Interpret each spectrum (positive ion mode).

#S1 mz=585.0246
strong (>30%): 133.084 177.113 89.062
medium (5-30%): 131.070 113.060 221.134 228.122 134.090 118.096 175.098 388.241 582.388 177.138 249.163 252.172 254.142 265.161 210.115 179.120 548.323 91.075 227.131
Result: Low-mass fragments fit 118.096 C4H12N3O+, 91.075 C4H11O2+. Retention time: 234 s.

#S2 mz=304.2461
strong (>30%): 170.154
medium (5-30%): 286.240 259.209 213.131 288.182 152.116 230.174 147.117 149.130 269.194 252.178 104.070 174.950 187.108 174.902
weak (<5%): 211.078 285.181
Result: Tentative formulas, best first: C16H34NO4+ (score 0.15, explains 38%). Low-mass fragments fit 104.070 C4H10NO2+. Retention time: 266 s.

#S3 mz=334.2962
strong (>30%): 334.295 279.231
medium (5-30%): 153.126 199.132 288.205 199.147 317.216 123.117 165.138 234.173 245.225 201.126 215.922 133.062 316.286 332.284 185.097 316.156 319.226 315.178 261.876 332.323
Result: Ion formula probably C18H40NO4+. Another ion of the same compound would help confirm this. Some main peaks are unassigned, so the spectrum may be mixed. Retention time: 286 s.

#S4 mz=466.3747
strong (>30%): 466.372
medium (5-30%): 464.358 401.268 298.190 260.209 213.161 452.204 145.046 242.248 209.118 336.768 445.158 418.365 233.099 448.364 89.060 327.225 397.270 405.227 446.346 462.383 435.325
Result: Losses from the precursor: H2O to 448.364. Low-mass fragments fit 89.060 C4H9O2+. Often a marker: 89.060 (polyethylene glycol unit); isomers are possible. Retention time: 293 s.

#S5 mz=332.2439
strong (>30%): 188.128 [C9H18NO3+] 332.246 [C17H34NO5+ precursor]
medium (5-30%): 206.144 217.154 194.160 228.152 145.104 129.043 121.099 189.128 279.224 138.070 231.955 157.102 [C12H13+] 169.120 287.201 242.245 [C15H32NO+ (C2H2O4 lost)] 315.191 267.183 252.975 187.113 318.172
Result: Likely formula C17H33NO5 ([M+H]+, ion C17H34NO5+). Class: Fatty Acyls. A better scan would help confirm this. Estimated probability 0.90. Retention time: 297 s.
Possible structures for C17H33NO5 [M+H]+ (probability): CCCCCCCC(=O)OCCCNC(=O)C(O)C(C)(C)CO (in silico) (17%); none of these (83%)

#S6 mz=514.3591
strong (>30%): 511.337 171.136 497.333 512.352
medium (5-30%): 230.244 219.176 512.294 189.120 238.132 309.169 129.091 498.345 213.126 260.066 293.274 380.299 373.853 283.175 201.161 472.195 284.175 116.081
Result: Tentative formulas, best first: C30H48N3O4+ (score 0.21, explains 78%). Losses from the precursor: NH3 to 497.333. Retention time: 301 s.

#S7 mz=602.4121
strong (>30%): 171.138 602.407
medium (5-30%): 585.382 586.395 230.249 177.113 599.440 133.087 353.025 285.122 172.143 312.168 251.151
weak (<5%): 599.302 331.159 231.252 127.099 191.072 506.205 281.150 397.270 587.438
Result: Tentative formulas, best first: C34H56N3O6+ (score 0.08, explains 76%). Losses from the precursor: NH3 to 585.382. Retention time: 302 s.

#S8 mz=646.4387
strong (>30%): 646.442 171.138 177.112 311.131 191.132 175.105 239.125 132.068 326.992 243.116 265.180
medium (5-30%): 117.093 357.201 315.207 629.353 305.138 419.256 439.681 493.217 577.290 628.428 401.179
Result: Losses from the precursor: H2O to 628.428. Low-mass fragments fit 117.093 C6H13O2+. Retention time: 304 s.

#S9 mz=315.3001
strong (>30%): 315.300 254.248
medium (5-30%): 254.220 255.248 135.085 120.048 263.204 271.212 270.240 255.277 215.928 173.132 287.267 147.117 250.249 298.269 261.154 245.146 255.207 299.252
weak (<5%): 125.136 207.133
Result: Tentative formulas, best first: C18H39N2O2+ (score 0.13, explains 37%). Losses from the precursor: C2H7N to 270.240. Retention time: 307 s.

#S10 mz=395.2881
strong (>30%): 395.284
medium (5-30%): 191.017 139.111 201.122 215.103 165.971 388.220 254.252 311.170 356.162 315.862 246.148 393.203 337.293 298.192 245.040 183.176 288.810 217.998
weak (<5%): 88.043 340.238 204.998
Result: Ion formula C20H40N2NaO4+; adduct and structure open. Another ion of the same compound would help confirm this. Retention time: 308 s.

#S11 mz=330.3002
strong (>30%): 294.281 [C19H36NO+ (2 H2O lost)]
medium (5-30%): 295.285 330.302 [C19H40NO3+ precursor] 264.270 [C18H34N+ (CH6O3 lost)] 292.258 198.185 [C12H24NO+] 312.286 [C19H38NO2+ (H2O lost)] 277.215 279.227 265.279 253.002 111.045 [C6H7O2+] 277.256 262.254 [C18H32N+ (CH8O3 lost)] 311.295 312.240 181.015 255.263 271.234 294.360 304.129 137.130
Result: Ion formula probably C19H40NO3+. Estimated probability 0.83. Retention time: 309 s.

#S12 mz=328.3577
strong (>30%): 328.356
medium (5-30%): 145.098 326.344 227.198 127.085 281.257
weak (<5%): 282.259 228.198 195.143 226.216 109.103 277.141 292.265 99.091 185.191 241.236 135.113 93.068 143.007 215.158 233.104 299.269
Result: Low-mass fragments fit 109.103 C8H13+, 99.091 C5H11N2+. Retention time: 312 s.

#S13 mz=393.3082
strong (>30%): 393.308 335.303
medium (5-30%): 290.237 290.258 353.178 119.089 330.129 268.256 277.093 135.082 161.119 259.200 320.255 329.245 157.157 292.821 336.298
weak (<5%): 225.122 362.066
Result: Ion formula C21H42N2NaO3+; adduct and structure open. Another ion of the same compound would help confirm this. Retention time: 314 s.

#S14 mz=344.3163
strong (>30%): 308.294 [C20H38NO+ (2 H2O lost)] 309.295
medium (5-30%): 326.308 [C20H40NO2+ (H2O lost)] 344.316 [C20H42NO3+ precursor] 278.283 [C19H36N+ (CH6O3 lost)] 342.336 327.307 342.373 279.293 290.275 306.270 308.336 325.215 225.224 327.261
weak (<5%): 257.233 291.278 215.128 283.270 181.120 288.266 177.112
Result: Likely formula C20H41NO3 ([M+H]+, ion C20H42NO3+). Estimated probability 0.83. Retention time: 325 s.

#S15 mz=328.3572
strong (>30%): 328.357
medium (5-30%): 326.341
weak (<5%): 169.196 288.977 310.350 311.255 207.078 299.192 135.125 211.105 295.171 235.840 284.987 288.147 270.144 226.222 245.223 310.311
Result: Tentative formulas, best first: C21H46NO+ (score 0.49, explains 30%). Low-mass fragments fit 169.196 C12H25+. Retention time: 332 s.

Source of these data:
Organism or sample type: Homo sapiens
Instrument: maXis
Preparation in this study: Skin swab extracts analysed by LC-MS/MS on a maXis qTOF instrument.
Sample metadata: material: skin swab extract
Project: skin swabs
Repository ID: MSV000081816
